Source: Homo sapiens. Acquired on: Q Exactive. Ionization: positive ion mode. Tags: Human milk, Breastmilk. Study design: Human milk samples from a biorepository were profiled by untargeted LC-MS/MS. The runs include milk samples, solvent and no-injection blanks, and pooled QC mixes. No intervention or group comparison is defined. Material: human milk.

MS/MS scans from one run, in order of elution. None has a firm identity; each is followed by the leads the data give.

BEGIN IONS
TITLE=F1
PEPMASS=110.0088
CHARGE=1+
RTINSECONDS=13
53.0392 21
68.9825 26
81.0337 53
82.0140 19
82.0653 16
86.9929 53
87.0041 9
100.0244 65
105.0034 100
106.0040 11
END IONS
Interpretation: Reads as magnesium adduct ion (MgC3H4NO2+).

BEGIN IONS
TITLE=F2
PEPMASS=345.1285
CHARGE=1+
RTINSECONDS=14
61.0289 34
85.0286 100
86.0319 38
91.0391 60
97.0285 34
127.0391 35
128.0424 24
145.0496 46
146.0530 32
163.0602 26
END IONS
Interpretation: Small ions: 163.0602 C6H11O5+, 145.0496 C6H9O4+, 127.0391 C6H7O3+, 97.0285 C5H5O2+, 91.0391 C3H7O3+, 85.0286 C4H5O2+, 61.0289 C2H5O2+. Possible markers: 163.0602 (hexose oxonium).

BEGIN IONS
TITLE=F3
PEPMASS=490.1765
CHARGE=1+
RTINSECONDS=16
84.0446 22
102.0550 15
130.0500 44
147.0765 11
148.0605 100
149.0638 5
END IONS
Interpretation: Reads as magnesium adduct ion (MgC17H30N4O11+).
